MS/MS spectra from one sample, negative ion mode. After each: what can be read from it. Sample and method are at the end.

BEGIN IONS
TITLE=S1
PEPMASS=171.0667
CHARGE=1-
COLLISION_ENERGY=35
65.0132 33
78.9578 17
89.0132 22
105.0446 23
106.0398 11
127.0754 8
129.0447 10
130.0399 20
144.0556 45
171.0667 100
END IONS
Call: Best ion formula, uncertain: C9H7N4-. The call may need more than this one scan. It comes off at 17.4 min.

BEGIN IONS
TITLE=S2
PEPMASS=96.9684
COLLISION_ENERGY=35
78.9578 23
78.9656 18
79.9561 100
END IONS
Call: Likely inorganic or metal-containing ion. A better scan would help confirm this. Estimated probability 0.78. The spectrum may be mixed. It comes off at 17.4 min.

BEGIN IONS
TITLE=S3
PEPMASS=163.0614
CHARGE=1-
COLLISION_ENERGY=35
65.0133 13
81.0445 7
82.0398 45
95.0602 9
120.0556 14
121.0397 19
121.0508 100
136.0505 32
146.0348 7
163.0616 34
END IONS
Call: Neutral losses: HCN to 136.0505, C2H2O to 121.0508, HNCO to 120.0556. It comes off at 17.4 min.

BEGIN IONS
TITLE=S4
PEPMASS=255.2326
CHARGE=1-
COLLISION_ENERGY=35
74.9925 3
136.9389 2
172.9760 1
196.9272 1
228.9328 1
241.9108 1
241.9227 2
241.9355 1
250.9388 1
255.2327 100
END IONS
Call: Best ion formula, uncertain: C16H31O2-. It comes off at 17.4 min.

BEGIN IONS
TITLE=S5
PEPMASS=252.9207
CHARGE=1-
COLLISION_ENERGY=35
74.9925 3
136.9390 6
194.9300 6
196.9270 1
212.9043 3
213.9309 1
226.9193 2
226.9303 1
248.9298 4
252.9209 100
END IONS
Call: Likely inorganic or metal-containing ion. Estimated probability 0.80. It comes off at 17.4 min.

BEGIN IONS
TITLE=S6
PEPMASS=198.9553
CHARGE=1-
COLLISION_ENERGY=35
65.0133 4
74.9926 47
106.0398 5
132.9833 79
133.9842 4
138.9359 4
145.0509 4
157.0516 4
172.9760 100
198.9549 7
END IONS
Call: Likely inorganic or metal-containing ion. Estimated probability 0.80. It comes off at 17.5 min.

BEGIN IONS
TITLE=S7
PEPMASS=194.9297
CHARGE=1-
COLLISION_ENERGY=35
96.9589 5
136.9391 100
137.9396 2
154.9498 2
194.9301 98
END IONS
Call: Likely inorganic or metal-containing ion. Estimated probability 0.80. It comes off at 17.6 min.

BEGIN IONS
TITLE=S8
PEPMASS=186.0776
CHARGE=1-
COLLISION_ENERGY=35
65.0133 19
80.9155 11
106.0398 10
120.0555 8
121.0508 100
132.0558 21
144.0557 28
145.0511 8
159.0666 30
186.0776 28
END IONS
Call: Neutral losses: HCN to 159.0666. Low-mass fragments fit 145.0511 C6H9O4-. It comes off at 17.6 min.

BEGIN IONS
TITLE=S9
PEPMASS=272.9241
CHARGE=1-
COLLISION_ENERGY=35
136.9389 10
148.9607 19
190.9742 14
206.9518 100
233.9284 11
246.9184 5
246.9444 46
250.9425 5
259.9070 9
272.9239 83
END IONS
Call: Likely inorganic or metal-containing ion. Estimated probability 0.80. It comes off at 17.6 min.

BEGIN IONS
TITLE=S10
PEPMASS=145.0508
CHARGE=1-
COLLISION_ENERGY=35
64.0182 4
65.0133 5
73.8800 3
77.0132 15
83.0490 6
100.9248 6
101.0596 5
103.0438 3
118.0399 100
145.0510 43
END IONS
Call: Best ion formula, uncertain: C6H9O4-. The call may need more than this one scan. Some main peaks are unassigned, so the spectrum may be mixed. It comes off at 17.6 min.

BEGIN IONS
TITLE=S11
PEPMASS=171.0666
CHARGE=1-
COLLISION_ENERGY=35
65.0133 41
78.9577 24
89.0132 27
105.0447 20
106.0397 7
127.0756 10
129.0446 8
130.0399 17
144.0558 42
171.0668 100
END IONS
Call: Best ion formula, uncertain: C9H7N4-. The call may need more than this one scan. It comes off at 17.6 min.

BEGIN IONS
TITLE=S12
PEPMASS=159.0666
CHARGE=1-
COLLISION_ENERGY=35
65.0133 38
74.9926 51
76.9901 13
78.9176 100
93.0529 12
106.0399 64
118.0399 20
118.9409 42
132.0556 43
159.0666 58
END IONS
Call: Best ion formula, uncertain: C8H7N4-. The call may need more than this one scan. It comes off at 17.6 min.

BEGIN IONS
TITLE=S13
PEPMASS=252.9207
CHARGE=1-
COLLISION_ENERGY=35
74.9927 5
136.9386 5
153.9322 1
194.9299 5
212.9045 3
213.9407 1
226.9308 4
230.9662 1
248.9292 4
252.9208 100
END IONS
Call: Likely inorganic or metal-containing ion. Estimated probability 0.80. It comes off at 17.6 min.

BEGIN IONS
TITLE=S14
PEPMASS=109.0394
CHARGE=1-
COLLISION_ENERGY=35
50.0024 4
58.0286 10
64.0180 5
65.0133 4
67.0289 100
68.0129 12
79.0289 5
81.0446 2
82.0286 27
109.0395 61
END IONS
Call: Neutral losses: HCN to 82.0286, C2H2O to 67.0289. It comes off at 17.7 min.

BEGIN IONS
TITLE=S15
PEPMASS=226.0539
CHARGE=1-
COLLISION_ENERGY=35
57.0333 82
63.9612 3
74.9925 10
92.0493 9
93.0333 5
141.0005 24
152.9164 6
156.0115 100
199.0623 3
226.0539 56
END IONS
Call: Best ion formula, uncertain: C10H12NO3S-. The call may need more than this one scan. It comes off at 17.7 min.

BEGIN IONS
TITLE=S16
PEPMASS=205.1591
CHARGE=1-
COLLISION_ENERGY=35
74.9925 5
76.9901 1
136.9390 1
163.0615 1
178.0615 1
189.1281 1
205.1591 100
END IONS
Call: Best ion formula, uncertain: C14H21O-. A better scan would help confirm this. It comes off at 17.8 min.

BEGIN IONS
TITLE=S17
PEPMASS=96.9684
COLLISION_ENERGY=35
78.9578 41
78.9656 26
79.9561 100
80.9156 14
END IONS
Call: Likely inorganic or metal-containing ion. A better scan would help confirm this. Estimated probability 0.78. The spectrum may be mixed. It comes off at 17.8 min.

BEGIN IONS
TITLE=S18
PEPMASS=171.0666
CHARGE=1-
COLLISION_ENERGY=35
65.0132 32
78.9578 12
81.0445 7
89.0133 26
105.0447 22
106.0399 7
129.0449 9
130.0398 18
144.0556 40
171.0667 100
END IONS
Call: Best ion formula, uncertain: C9H7N4-. The call may need more than this one scan. It comes off at 17.8 min.

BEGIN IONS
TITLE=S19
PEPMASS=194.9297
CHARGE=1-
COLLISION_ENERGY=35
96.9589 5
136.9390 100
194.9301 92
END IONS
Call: Likely inorganic or metal-containing ion. Estimated probability 0.80. It comes off at 17.8 min.

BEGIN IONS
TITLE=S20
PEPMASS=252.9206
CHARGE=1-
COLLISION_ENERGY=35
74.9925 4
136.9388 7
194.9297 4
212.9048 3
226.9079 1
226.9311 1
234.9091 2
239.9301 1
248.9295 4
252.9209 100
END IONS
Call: Likely inorganic or metal-containing ion. Estimated probability 0.80. It comes off at 17.8 min.

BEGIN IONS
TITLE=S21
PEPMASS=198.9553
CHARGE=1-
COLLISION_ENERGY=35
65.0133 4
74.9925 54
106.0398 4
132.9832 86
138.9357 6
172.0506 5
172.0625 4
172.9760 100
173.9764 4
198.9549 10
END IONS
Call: Likely inorganic or metal-containing ion. Estimated probability 0.80. It comes off at 17.8 min.

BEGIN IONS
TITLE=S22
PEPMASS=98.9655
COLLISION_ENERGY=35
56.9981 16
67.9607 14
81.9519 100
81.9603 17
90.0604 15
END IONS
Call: Likely inorganic or metal-containing ion. Estimated probability 0.65. It comes off at 17.9 min.

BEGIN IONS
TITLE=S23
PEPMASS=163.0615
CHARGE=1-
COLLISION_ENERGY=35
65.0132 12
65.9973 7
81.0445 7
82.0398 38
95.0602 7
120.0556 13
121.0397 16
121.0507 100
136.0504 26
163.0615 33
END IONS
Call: Best ion formula, uncertain: C7H7N4O-. This ion alone may not settle the call. It comes off at 17.9 min.

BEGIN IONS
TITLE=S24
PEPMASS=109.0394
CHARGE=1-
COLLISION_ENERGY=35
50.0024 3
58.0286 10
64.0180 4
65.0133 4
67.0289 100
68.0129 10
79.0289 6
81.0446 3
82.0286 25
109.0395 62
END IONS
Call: Neutral losses: HCN to 82.0286, C2H2O to 67.0289. It comes off at 17.9 min.

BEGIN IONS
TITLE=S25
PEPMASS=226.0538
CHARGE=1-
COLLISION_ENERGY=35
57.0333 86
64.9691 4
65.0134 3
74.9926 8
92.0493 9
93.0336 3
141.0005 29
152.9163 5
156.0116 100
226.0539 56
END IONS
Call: Best ion formula, uncertain: C10H12NO3S-. The call may need more than this one scan. It comes off at 17.9 min.

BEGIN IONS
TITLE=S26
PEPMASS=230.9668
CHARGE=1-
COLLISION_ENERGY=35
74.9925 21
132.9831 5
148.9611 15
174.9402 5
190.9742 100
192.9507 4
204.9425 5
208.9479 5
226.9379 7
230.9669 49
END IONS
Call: Likely inorganic or metal-containing ion. Estimated probability 0.80. It comes off at 17.9 min.

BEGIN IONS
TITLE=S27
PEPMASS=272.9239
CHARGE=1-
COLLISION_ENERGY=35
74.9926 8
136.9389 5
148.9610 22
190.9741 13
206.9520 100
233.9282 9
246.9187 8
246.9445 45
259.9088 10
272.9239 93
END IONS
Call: Likely inorganic or metal-containing ion. Estimated probability 0.80. It comes off at 18.0 min.

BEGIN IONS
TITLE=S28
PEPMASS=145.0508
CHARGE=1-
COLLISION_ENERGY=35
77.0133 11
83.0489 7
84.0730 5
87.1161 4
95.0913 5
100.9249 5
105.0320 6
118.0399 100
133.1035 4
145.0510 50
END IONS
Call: Best ion formula, uncertain: C6H9O4-. A better scan would help confirm this. Some main peaks are unassigned, so the spectrum may be mixed. It comes off at 18.0 min.

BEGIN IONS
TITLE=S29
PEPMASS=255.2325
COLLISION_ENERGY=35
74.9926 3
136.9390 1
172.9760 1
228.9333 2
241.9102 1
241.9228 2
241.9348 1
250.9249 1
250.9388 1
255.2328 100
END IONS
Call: Best ion formula, uncertain: C16H31O2-. It comes off at 18.0 min.

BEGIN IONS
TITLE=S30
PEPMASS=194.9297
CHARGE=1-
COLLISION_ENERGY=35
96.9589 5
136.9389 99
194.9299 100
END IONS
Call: Likely inorganic or metal-containing ion. Estimated probability 0.80. It comes off at 18.0 min.

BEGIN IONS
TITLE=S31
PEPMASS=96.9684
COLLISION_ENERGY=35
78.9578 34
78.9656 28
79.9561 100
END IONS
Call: Likely inorganic or metal-containing ion. A better scan would help confirm this. Estimated probability 0.78. The spectrum may be mixed. It comes off at 18.0 min.

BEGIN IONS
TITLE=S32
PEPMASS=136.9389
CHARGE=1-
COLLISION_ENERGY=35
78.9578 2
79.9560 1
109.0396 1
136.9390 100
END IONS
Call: Likely inorganic or metal-containing ion. Estimated probability 0.80. It comes off at 18.1 min.

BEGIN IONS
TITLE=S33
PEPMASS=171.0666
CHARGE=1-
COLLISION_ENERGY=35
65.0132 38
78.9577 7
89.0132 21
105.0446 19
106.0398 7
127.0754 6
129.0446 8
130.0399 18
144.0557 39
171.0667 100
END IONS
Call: Best ion formula, uncertain: C9H7N4-. The call may need more than this one scan. It comes off at 18.1 min.

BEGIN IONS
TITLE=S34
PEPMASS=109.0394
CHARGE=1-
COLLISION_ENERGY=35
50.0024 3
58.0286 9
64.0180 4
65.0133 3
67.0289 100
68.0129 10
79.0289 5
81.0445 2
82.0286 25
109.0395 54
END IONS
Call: Neutral losses: HCN to 82.0286, C2H2O to 67.0289. It comes off at 18.1 min.

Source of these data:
Mass spectrometer: Q Exactive
Treatment: 13C7,15N-labelled homarine
Time: 48 hours
Latitude and longitude as deposited: 48.15 N, 123.01 W
Material: marine particulate matter on filter
Setting: Puget Sound seawater, 8 m depth, summer
Dose: 90 nM
Method: HILIC negative mode DDA
Project: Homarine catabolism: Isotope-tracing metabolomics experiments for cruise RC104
